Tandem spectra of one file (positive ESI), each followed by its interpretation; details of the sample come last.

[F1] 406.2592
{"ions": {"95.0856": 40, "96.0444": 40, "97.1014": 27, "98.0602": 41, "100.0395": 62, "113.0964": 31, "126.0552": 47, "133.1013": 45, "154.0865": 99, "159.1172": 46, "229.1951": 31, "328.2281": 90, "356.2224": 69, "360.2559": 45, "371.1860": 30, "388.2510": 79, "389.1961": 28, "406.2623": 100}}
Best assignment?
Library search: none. No formula scored well. Small ions: 159.1172 C12H15+, 154.0865 C8H12NO2+, 133.1013 C10H13+, 126.0552 C6H8NO2+, 100.0395 C4H6NO2+. Observed at 509 s.

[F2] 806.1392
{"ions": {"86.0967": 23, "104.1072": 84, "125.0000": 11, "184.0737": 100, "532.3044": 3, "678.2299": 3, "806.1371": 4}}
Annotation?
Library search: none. No formula scored well. Small ions: 104.1072 C5H14NO+, 86.0967 C5H12N+. Observed at 499 s.

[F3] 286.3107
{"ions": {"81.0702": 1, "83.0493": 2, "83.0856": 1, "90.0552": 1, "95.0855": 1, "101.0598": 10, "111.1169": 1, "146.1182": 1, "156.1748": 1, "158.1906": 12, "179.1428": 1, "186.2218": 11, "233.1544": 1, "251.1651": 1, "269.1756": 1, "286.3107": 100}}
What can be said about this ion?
Main product ions: 186.2218 C12H28N+, 158.1906 C10H24N+, 111.1169 C8H15+, 95.0855 C7H11+. C18H40NO+; most likely C18H40NO as [M]+. No structure assigned. Observed at 492 s.
Chance of each structure for C18H40NO [M]+: CCCCCCCC[N+](C)(C)CCCCCCCCO (in silico), p=16% | other, p=84%

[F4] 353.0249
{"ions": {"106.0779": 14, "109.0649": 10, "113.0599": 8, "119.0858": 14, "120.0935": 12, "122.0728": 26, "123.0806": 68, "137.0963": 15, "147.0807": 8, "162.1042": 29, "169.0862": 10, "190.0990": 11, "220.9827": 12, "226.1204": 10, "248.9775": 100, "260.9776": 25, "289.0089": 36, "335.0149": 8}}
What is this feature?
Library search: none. Ranked ion formulas (unconfirmed): C16H14ClO5S+ (96% of fragment height); C17H14KO4S+ (96% of fragment height). Precursor loses CH2O2 + H2O to 289.0089, C5H8O4 to 220.9827. Small ions: 137.0963 C9H13O+, 123.0806 C8H11O+, 119.0858 C9H11+, 113.0599 C6H9O2+, 109.0649 C7H9O+. Observed at 509 s.

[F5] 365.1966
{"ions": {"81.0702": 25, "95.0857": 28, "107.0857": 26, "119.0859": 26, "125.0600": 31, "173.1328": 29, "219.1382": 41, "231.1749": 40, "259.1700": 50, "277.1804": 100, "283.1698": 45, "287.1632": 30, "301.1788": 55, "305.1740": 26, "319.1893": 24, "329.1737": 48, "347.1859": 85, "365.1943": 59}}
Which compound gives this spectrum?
Assigned ions: 347.1859 C20H27O5+, 283.1698 C19H23O2+, 277.1804 C17H25O3+, 259.1700 C17H23O2+. C20H29O6+; most likely C20H28O6 as [M+H]+. No structure assigned. Observed at 459 s.

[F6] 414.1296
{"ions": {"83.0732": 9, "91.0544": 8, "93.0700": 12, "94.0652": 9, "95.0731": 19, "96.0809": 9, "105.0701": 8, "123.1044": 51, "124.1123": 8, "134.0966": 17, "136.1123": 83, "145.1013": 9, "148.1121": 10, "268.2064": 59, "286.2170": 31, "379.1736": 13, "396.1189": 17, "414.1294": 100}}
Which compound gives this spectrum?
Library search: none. No formula scored well. Precursor loses H2O to 396.1189. Small ions: 148.1121 C10H14N+, 136.1123 C9H14N+, 134.0966 C9H12N+, 96.0809 C6H10N+, 93.0700 C7H9+. Observed at 446 s.

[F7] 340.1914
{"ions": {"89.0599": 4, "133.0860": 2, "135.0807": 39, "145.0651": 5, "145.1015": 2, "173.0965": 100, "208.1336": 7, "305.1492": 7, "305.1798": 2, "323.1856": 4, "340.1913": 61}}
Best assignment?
Fragment formulas: 208.1336 C12H18NO2+, 173.0965 C12H13O+, 135.0807 C9H11O+. [M+NH4]+ of C21H22O3; a weak lead is C#CCOc1ccc(C(C)(C)c2ccc(OCC3CO3)cc2)cc1 or something close to it. Observed at 473 s.
Chance of each structure for C21H22O3 [M+NH4]+: C#CCOc1ccc(C(C)(C)c2ccc(OCC3CO3)cc2)cc1, p=15% | other, p=85%

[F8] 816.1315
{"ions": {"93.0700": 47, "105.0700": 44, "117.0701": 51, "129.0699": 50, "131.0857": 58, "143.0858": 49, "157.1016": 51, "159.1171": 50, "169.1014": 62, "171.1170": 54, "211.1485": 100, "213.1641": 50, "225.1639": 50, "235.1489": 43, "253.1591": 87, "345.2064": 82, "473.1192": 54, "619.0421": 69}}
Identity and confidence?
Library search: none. No formula scored well. Small ions: 171.1170 C13H15+, 169.1014 C13H13+, 157.1016 C12H13+, 131.0857 C10H11+, 117.0701 C9H9+. Observed at 490 s.

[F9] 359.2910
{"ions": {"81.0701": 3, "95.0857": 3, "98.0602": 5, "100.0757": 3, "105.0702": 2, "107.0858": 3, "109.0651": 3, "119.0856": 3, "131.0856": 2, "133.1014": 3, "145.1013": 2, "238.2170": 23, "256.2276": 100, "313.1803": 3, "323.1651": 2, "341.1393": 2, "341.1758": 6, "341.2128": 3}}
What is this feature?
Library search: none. Ranked ion formulas (unconfirmed): C19H39N2O4+ (81% of fragment height). Top candidate: [M+H]+ of C19H38N2O4. If C19H39N2O4+: main product ions: 256.2276 C15H30NO2+, 238.2170 C15H28NO+, 98.0602 C5H8NO+. Observed at 450 s.

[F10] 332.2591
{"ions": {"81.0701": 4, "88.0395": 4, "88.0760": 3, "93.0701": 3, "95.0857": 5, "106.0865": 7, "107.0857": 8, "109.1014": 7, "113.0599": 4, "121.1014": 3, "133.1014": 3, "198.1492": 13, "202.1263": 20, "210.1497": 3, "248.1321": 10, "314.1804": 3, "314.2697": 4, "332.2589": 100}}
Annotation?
Main product ions: 198.1492 C11H20NO2+, 107.0857 C8H11+, 106.0865 C4H12NO2+. Best ion formula, uncertain: C21H34NO2+. Observed at 461 s.

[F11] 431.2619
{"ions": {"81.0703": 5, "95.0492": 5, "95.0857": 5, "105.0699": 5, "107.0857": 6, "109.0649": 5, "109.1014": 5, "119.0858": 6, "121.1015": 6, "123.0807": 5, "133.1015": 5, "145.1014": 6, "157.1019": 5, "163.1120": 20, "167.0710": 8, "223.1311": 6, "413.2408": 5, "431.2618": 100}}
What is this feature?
C20H40NaO8+; most likely C20H40O8 as [M+Na]+. No structure assigned. Another ion of the same compound would help confirm this. Observed at 494 s.

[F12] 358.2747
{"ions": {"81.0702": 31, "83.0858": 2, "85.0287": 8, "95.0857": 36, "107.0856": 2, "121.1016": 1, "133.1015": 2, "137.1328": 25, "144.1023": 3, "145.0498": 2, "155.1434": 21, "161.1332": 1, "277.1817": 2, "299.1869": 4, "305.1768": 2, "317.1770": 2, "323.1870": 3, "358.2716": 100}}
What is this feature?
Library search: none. Ranked ion formulas (unconfirmed): C23H36NO2+ (80% of fragment height). Top candidate: [M+H]+ of C23H35NO2. If C23H36NO2+: assigned ions: 155.1434 C10H19O+, 144.1023 C7H14NO2+, 137.1328 C10H17+, 95.0857 C7H11+, 85.0287 C4H5O2+, 81.0702 C6H9+. Observed at 458 s.

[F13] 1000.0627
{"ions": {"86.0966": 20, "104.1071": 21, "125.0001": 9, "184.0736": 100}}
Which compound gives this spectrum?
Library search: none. No formula scored well. Small ions: 104.1071 C5H14NO+, 86.0966 C5H12N+. Observed at 509 s.

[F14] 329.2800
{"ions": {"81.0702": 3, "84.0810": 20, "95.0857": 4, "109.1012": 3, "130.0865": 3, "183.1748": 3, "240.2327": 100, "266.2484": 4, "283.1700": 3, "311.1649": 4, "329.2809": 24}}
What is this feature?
Assigned ions: 266.2484 C17H32NO+, 240.2327 C15H30NO+, 84.0810 C5H10N+. C18H37N2O3+; most likely C18H36N2O3 as [M+H]+. No structure assigned. Class: Carboxylic acids and derivatives. Observed at 513 s.

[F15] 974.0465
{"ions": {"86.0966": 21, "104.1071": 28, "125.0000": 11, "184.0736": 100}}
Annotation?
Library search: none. No formula scored well. Small ions: 104.1071 C5H14NO+, 86.0966 C5H12N+. Observed at 489 s.

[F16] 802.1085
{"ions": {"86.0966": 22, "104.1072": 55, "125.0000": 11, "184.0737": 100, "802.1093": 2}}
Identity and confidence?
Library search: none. No formula scored well. Small ions: 104.1072 C5H14NO+, 86.0966 C5H12N+. Observed at 466 s.

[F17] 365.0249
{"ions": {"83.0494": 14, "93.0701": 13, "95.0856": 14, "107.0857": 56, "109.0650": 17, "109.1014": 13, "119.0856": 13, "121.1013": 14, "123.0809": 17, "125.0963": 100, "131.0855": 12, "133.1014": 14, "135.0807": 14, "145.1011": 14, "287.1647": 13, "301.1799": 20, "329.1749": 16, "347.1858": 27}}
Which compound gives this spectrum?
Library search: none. Ranked ion formulas (unconfirmed): C14H14BrN4O3+ (76% of fragment height). Small ions: 135.0807 C9H11O+, 125.0963 C8H13O+, 123.0809 C8H11O+, 109.0650 C7H9O+, 107.0857 C8H11+. Observed at 507 s.

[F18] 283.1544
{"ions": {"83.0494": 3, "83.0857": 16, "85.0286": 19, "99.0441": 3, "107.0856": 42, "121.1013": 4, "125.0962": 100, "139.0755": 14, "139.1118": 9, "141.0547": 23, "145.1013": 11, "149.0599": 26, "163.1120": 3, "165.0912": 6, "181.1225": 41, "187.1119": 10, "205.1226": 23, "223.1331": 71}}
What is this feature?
Fragment formulas: 223.1331 C13H19O3+, 125.0962 C8H13O+. C15H23O5+; most likely C15H22O5 as [M+H]+. No structure assigned. Observed at 475 s.

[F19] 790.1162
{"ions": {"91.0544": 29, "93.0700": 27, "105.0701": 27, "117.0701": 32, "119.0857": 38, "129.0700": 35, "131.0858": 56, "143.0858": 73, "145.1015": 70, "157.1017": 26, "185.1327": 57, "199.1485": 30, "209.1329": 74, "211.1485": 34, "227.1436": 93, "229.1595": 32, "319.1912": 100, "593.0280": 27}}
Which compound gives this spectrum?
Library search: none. No formula scored well. Small ions: 145.1015 C11H13+, 143.0858 C11H11+, 131.0858 C10H11+, 129.0700 C10H9+, 119.0857 C9H11+. Observed at 447 s.

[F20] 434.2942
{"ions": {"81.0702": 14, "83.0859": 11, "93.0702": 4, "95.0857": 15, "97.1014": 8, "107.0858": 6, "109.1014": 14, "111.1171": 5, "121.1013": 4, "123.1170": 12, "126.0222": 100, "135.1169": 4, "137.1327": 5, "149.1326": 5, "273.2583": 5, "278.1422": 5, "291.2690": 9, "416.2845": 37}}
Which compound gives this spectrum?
Assigned ions: 416.2845 C22H42NO4S+, 126.0222 C2H8NO3S+, 95.0857 C7H11+. Tentatively the lipid FA 20:1;O amide of taurine (C22H43NO5S, [M+H]+). Observed at 471 s.

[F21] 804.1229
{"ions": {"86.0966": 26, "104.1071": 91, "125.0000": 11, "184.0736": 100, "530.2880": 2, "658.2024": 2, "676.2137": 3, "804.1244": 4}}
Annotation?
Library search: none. No formula scored well. Small ions: 104.1071 C5H14NO+, 86.0966 C5H12N+. Observed at 485 s.

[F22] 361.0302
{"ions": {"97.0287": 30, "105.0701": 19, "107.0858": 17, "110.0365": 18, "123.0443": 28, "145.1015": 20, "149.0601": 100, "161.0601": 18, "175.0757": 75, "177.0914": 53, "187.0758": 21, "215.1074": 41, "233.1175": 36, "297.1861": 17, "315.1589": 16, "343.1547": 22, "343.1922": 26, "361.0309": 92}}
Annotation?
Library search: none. Ranked ion formulas (unconfirmed): C15H14BrN4O2+ (64% of fragment height). Small ions: 145.1015 C11H13+, 123.0443 C7H7O2+, 107.0858 C8H11+, 105.0701 C8H9+, 97.0287 C5H5O2+. Observed at 458 s.

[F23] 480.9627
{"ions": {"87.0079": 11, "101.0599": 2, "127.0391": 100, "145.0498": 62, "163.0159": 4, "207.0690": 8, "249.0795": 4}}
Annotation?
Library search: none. No formula scored well. Small ions: 145.0498 C6H9O4+, 127.0391 C6H7O3+, 87.0079 C3H3O3+. Observed at 509 s.

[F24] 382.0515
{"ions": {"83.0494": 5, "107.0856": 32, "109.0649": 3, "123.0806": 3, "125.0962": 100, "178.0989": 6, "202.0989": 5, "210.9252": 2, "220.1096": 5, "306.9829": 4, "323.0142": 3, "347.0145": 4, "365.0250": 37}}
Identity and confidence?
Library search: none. Ranked ion formulas (unconfirmed): C17H17ClNO5S+ (94% of fragment height). Precursor loses NH3 to 365.0250. Small ions: 125.0962 C8H13O+, 107.0856 C8H11+, 83.0494 C5H7O+. Observed at 504 s.

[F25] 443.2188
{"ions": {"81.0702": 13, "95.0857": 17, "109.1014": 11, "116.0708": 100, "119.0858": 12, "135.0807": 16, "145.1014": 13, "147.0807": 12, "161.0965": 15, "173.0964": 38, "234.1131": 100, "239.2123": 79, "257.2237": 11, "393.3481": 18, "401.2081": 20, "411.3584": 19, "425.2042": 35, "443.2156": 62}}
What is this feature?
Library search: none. Ranked ion formulas (unconfirmed): C24H31N2O6+ (82% of fragment height). Top candidate: [M+H]+ of C24H30N2O6. If C24H31N2O6+: fragments: 401.2081 C22H29N2O5+, 234.1131 C13H16NO3+, 173.0964 C12H13O+, 116.0708 C5H10NO2+. Precursor loses C2H2O to 401.2081. Observed at 443 s.

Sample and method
Source given for the study: environmental samples
MS platform: Q Exactive
Study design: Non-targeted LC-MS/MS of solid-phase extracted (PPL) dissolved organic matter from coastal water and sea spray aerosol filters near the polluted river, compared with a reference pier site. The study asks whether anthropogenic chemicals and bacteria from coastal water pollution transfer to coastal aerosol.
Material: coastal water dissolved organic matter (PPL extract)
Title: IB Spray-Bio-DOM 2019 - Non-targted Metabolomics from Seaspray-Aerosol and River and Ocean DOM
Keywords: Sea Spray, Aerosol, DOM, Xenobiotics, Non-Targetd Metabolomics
